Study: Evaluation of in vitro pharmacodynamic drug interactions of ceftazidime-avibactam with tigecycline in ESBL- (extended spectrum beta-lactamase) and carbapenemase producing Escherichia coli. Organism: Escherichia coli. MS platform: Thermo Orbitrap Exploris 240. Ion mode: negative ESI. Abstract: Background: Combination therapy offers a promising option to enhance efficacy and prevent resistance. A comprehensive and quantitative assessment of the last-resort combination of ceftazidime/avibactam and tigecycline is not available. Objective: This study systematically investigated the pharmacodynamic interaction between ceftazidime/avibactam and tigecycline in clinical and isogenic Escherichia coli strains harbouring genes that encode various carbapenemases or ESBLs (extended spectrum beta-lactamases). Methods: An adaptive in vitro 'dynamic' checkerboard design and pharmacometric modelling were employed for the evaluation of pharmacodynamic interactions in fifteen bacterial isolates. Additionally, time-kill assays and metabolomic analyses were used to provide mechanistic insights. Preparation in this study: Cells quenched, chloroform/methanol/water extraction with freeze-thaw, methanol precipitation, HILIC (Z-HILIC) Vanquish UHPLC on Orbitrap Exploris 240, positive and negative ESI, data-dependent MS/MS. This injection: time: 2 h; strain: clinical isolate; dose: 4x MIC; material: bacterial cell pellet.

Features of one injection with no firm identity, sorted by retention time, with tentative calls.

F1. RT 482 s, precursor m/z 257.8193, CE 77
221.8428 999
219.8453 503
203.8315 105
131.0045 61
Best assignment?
Likely inorganic or metal-containing ion.

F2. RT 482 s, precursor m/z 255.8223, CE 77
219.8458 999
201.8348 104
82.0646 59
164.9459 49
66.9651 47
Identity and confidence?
Likely inorganic or metal-containing ion.

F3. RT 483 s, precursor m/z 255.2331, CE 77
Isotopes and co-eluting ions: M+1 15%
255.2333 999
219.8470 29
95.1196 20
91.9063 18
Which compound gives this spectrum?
Best ion formula, uncertain: C16H31O2-. Possibly formed in the source.

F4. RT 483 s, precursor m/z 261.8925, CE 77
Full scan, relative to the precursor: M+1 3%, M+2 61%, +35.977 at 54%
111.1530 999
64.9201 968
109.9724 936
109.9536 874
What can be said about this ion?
Likely inorganic or metal-containing ion.

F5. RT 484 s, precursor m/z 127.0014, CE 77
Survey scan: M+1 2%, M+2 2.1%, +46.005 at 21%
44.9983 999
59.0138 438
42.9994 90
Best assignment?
Likely salt cluster ion: C3H4O4Na-.

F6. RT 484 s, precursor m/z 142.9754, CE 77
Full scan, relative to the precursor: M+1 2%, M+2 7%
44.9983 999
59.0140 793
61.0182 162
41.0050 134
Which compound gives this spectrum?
Likely salt cluster ion: C3H4O4K-.

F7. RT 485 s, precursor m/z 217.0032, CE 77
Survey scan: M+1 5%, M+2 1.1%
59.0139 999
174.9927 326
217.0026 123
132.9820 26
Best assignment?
Tentative formulas, best first: C4H11O6P2- (score 0.76, explains 84%). Top candidate: [M-H]- of C4H12O6P2. Assuming C4H11O6P2-: main product ions: 174.9927 C2H9O5P2-, 59.0139 C2H3O2-. Losses from the precursor: C2H2O to 174.9927.

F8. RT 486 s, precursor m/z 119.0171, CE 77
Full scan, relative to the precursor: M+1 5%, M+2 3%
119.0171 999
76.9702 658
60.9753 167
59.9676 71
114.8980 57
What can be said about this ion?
Best ion formula, uncertain: C4H7O2S-. Class: Sulfonyls.
Peaks:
- m/z 60.9753 CHOS- loss of C3H6O
- m/z 76.9702 CHO2S- loss of C3H6
- m/z 119.0171 precursor

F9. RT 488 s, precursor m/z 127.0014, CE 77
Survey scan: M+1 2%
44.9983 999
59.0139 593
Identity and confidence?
Likely salt cluster ion: C3H4O4Na-.

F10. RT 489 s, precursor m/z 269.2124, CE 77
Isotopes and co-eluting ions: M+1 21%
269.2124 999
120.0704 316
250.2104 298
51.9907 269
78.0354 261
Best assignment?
Best ion formula, uncertain: C16H29O3-. Possibly formed in the source.

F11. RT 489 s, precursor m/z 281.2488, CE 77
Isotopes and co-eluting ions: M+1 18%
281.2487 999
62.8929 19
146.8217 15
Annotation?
Composition C18H33O2-; not identified further. A better scan would help confirm this.

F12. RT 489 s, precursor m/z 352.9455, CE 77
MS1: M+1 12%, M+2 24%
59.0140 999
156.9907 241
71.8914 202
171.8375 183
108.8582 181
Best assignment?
Likely salt cluster ion: C6H12O10PK2-. A better scan would help confirm this.

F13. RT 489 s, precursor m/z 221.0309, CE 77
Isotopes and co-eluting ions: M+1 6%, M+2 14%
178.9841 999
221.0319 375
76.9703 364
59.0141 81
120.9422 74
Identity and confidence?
Likely inorganic or metal-containing ion.

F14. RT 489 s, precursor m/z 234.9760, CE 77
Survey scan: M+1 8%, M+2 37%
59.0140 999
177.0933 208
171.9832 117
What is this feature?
Likely inorganic or metal-containing ion. A better scan would help confirm this.

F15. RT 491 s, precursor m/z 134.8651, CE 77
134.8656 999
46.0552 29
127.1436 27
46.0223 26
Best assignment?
Likely inorganic or metal-containing ion. A better scan would help confirm this. The spectrum may be mixed.
